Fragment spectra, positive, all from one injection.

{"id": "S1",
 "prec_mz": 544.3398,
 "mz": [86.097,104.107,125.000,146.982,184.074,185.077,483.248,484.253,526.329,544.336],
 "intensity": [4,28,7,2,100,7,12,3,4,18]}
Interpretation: Probably LPC 20:4, C28H50NO7P, as [M+H]+. Eluted at 387 s.
Peak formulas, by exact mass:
  m/z 86.097 C5H12N+
  m/z 104.107 C5H14NO+
  m/z 125.000 C2H6O4P+
  m/z 184.074 C5H15NO4P+
  m/z 526.329 C28H49NO6P+
  m/z 544.336 C28H51NO7P+ precursor

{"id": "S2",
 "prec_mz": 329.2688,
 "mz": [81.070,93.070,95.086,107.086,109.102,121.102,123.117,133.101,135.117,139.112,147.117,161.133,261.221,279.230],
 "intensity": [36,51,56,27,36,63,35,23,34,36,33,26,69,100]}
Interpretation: C19H37O4+; most likely C19H36O4 as [M+H]+. No structure assigned. Eluted at 390 s.
Peak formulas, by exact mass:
  m/z 81.070 C6H9+
  m/z 93.070 C7H9+
  m/z 95.086 C7H11+
  m/z 107.086 C8H11+
  m/z 109.102 C8H13+
  m/z 121.102 C9H13+
  m/z 123.117 C9H15+
  m/z 133.101 C10H13+
  m/z 135.117 C10H15+
  m/z 139.112 C9H15O+
  m/z 147.117 C11H15+
  m/z 161.133 C12H17+
  m/z 261.221 C18H29O+

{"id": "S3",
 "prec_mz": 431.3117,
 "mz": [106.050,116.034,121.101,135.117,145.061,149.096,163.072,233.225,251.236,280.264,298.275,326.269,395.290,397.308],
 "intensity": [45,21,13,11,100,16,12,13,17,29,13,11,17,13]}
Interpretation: [M+H]+ of C22H42N2O6; a weak lead is N-3-hydroxy-13-methyl-hexadecanoyl glycyl-serine, CC(C)CCCCCCCCCCCC(O)CC(=O)NCC(=O)NC(CO)C(=O)O or something close to it. Likely class: Carboxylic acids and derivatives. Eluted at 396 s.
Structure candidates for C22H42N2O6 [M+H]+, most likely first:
  N-3-hydroxy-13-methyl-hexadecanoyl glycyl-serine, CC(C)CCCCCCCCCCCC(O)CC(=O)NCC(=O)NC(CO)C(=O)O: 0.62
  CCCCCCCCCCCCCCC(O)CC(=O)NCC(=O)NC(CO)C(=O)O (in silico): 0.04
  none of these: 0.34
Peak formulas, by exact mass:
  m/z 106.050 C3H8NO3+
  m/z 116.034 C4H6NO3+
  m/z 121.101 C9H13+
  m/z 135.117 C10H15+
  m/z 145.061 C5H9N2O3+
  m/z 149.096 C10H13O+
  m/z 163.072 C5H11N2O4+
  m/z 251.236 C17H31O+
  m/z 280.264 C18H34NO+
  m/z 298.275 C18H36NO2+
  m/z 326.269 C19H36NO3+
  m/z 395.290 C22H39N2O4+

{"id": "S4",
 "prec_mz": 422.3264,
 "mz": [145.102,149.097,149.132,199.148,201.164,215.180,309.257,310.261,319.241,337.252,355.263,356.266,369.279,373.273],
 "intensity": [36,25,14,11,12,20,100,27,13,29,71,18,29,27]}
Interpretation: Likely methyl (3alpha)-3-hydroxy-12-oxocholan-24-oate, COC(=O)CCC(C)C1CCC2C3CCC4CC(O)CCC4(C)C3CC(=O)C12C or a close isomer (C25H40O4, [M+NH4]+). Eluted at 400 s.
Structure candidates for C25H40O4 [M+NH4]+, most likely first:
  methyl (3alpha)-3-hydroxy-12-oxocholan-24-oate, COC(=O)CCC(C)C1CCC2C3CCC4CC(O)CCC4(C)C3CC(=O)C12C: 0.35
  COC1CCC2(C)C(CCC3C2CC(=O)C2(C)C(C(C)CCC(=O)O)CCC32)C1: 0.09
  COC(=O)CCC(C)C1CCC2C3CCC4CCCCC4(C)C3C(O)C(=O)C12C: 0.03
  none of these: 0.53
Peak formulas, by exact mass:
  m/z 145.102 C11H13+
  m/z 149.097 C10H13O+
  m/z 149.132 C11H17+
  m/z 199.148 C15H19+
  m/z 201.164 C15H21+
  m/z 215.180 C16H23+
  m/z 309.257 C23H33+
  m/z 319.241 C24H31+
  m/z 337.252 C24H33O+
  m/z 355.263 C24H35O2+
  m/z 369.279 C25H37O2+
  m/z 373.273 C24H37O3+

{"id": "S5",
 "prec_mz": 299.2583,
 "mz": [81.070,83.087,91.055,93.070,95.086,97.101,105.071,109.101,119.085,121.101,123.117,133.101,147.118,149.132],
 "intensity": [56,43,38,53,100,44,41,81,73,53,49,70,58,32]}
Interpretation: A weak lead: FA 18:1;O, C18H34O3, [M+H]+. Eluted at 406 s.
Peak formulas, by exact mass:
  m/z 81.070 C6H9+
  m/z 83.087 C6H11+
  m/z 91.055 C7H7+
  m/z 93.070 C7H9+
  m/z 95.086 C7H11+
  m/z 97.101 C7H13+
  m/z 105.071 C8H9+
  m/z 109.101 C8H13+
  m/z 119.085 C9H11+
  m/z 121.101 C9H13+
  m/z 123.117 C9H15+
  m/z 133.101 C10H13+
  m/z 147.118 C11H15+
  m/z 149.132 C11H17+

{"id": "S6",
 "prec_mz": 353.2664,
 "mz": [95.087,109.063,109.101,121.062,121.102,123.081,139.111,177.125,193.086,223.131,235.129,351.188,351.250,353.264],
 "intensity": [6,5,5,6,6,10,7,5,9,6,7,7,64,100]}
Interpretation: By mass alone: 121.102 C9H13+, 109.101 C8H13+, 95.087 C7H11+. Eluted at 424 s.

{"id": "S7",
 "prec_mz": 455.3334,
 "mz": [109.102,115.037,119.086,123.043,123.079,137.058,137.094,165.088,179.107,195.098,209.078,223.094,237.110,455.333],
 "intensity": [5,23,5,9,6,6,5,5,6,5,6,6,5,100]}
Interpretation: Tentative composition C24H48NaO6+. This scan alone may not settle the call. Eluted at 436 s.
Peak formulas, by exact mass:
  m/z 109.102 C8H13+
  m/z 115.037 C3H8NaO3+
  m/z 119.086 C9H11+
  m/z 123.043 C5H8NaO2+
  m/z 123.079 C6H12NaO+
  m/z 137.058 C6H10NaO2+
  m/z 137.094 C7H14NaO+
  m/z 179.107 C11H15O2+
  m/z 455.333 C24H48NaO6+ precursor

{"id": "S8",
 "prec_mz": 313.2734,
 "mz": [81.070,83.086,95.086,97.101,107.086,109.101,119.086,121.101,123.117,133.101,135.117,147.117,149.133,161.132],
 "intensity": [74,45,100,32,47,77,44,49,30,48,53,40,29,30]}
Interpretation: C19H37O3+; most likely C19H36O3 as [M+H]+. No structure assigned. Eluted at 458 s.
Peak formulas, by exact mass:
  m/z 81.070 C6H9+
  m/z 83.086 C6H11+
  m/z 95.086 C7H11+
  m/z 97.101 C7H13+
  m/z 107.086 C8H11+
  m/z 109.101 C8H13+
  m/z 119.086 C9H11+
  m/z 121.101 C9H13+
  m/z 123.117 C9H15+
  m/z 133.101 C10H13+
  m/z 135.117 C10H15+
  m/z 147.117 C11H15+
  m/z 149.133 C11H17+
  m/z 161.132 C12H17+

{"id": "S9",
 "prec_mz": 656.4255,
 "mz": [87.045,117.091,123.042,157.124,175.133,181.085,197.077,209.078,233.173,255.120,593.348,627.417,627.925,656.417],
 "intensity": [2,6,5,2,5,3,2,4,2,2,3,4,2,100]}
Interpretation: By mass alone: 157.124 C9H17O2+, 87.045 C4H7O2+. Eluted at 472 s.

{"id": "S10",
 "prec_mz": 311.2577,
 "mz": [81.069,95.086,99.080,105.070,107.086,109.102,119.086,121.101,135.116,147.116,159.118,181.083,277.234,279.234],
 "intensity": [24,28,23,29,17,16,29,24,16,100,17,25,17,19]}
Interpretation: Composition C19H35O3+; not identified further. Eluted at 473 s.
Peak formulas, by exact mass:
  m/z 95.086 C7H11+
  m/z 99.080 C6H11O+
  m/z 105.070 C8H9+
  m/z 107.086 C8H11+
  m/z 109.102 C8H13+
  m/z 119.086 C9H11+
  m/z 121.101 C9H13+
  m/z 159.118 C12H15+
  m/z 279.234 C18H31O2+

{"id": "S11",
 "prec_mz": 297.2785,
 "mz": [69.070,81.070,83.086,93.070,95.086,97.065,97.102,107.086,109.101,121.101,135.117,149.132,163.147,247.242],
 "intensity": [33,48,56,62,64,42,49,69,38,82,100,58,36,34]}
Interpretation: A weak lead: FA 18:1 methyl ester, C19H36O2, [M+H]+. Eluted at 486 s.
Peak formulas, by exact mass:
  m/z 69.070 C5H9+
  m/z 81.070 C6H9+
  m/z 83.086 C6H11+
  m/z 93.070 C7H9+
  m/z 95.086 C7H11+
  m/z 97.065 C6H9O+
  m/z 97.102 C7H13+
  m/z 107.086 C8H11+
  m/z 109.101 C8H13+
  m/z 121.101 C9H13+
  m/z 135.117 C10H15+
  m/z 149.132 C11H17+
  m/z 163.147 C12H19+
  m/z 247.242 C18H31+

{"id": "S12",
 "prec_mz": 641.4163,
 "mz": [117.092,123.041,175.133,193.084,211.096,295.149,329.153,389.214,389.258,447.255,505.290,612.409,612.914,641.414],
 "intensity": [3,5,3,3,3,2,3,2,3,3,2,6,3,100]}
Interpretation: No confident match or formula. Eluted at 490 s.

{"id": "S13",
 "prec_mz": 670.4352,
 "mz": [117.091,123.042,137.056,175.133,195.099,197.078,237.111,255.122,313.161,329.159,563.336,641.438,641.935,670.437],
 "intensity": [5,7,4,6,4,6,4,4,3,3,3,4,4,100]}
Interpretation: Unassigned. Eluted at 503 s.

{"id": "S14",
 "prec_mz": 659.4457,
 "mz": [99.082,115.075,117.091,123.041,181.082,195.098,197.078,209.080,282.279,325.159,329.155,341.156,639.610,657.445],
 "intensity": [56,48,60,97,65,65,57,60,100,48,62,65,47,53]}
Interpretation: By mass alone: 99.082 C6H11O+. Eluted at 505 s.

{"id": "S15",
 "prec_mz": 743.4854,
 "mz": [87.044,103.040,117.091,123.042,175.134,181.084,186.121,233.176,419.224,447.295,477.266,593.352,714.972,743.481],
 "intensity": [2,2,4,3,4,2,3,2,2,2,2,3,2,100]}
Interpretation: By mass alone: 103.040 C4H7O3+, 87.044 C4H7O2+. Eluted at 506 s.

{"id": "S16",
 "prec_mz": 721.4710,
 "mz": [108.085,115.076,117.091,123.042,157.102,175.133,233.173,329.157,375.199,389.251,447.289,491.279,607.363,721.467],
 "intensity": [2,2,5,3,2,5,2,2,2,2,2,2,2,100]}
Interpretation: By mass alone: 157.102 C12H13+. Eluted at 507 s.

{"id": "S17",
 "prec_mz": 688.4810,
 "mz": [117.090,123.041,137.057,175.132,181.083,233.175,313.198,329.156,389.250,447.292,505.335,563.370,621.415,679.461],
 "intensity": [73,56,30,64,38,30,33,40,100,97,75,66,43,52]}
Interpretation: No confident match or formula. Eluted at 530 s.

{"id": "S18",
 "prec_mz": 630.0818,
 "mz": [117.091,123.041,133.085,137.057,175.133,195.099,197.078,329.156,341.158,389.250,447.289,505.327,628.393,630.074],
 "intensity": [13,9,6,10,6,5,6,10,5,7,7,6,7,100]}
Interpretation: Not annotated. Eluted at 534 s.

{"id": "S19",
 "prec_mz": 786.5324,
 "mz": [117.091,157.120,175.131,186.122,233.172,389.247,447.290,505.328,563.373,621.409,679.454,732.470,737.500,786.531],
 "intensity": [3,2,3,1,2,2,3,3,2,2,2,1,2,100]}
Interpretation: Unassigned. Eluted at 560 s.

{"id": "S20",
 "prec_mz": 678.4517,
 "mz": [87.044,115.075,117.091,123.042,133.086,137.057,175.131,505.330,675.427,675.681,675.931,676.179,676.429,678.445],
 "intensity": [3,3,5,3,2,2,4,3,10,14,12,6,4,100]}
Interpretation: By mass alone: 87.044 C4H7O2+. Eluted at 574 s.

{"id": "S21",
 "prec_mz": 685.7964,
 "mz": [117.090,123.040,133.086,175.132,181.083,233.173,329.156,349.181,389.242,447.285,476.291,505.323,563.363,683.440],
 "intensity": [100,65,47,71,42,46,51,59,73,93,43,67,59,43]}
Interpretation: Unknown. Eluted at 575 s.

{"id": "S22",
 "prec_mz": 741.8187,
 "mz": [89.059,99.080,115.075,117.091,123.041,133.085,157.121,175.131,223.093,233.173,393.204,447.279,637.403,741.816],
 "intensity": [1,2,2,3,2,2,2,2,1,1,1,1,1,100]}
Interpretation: By mass alone: 89.059 C4H9O2+. Eluted at 579 s.

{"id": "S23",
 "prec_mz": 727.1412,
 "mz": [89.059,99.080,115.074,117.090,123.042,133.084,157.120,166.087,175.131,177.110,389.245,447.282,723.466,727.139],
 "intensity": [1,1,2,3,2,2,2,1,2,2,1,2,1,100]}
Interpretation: By mass alone: 89.059 C4H9O2+. Eluted at 581 s.

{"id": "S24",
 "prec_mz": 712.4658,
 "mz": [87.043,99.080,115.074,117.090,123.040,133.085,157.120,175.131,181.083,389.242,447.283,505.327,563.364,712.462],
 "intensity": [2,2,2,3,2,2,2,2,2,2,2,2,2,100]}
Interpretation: By mass alone: 87.043 C4H7O2+. Eluted at 584 s.

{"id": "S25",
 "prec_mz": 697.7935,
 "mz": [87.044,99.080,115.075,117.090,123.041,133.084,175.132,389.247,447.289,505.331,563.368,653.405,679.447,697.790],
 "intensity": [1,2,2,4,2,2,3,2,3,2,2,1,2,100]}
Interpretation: By mass alone: 87.044 C4H7O2+. Eluted at 585 s.

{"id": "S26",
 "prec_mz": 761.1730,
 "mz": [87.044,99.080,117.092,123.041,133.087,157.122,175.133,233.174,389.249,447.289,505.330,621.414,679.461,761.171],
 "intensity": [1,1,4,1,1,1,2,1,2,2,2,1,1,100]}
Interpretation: By mass alone: 87.044 C4H7O2+. Eluted at 591 s.

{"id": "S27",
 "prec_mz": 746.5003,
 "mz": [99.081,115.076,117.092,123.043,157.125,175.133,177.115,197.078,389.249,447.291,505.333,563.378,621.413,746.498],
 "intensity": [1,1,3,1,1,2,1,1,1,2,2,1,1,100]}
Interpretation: No annotation. Eluted at 593 s.

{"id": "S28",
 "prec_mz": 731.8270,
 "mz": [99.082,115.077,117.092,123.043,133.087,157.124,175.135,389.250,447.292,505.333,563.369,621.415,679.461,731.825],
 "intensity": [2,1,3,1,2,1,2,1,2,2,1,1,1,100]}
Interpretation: By mass alone: 157.124 C9H17O2+, 117.092 C6H13O2+, 99.082 C6H11O+. Eluted at 594 s.

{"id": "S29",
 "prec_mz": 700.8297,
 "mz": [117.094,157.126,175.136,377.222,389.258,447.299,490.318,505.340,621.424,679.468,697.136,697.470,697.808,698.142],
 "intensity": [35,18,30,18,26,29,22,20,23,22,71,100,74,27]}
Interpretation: Not annotated. Eluted at 599 s.

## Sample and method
Sample origin: Mus musculus
Instrument: maXis
Preparation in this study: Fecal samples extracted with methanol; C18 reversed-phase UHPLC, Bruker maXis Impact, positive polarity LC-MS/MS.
Material: feces
Method: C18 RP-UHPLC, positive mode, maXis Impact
Extract: methanol
Data set: SEED Mouse Fecal
Keywords: mouse, fecal, SEED
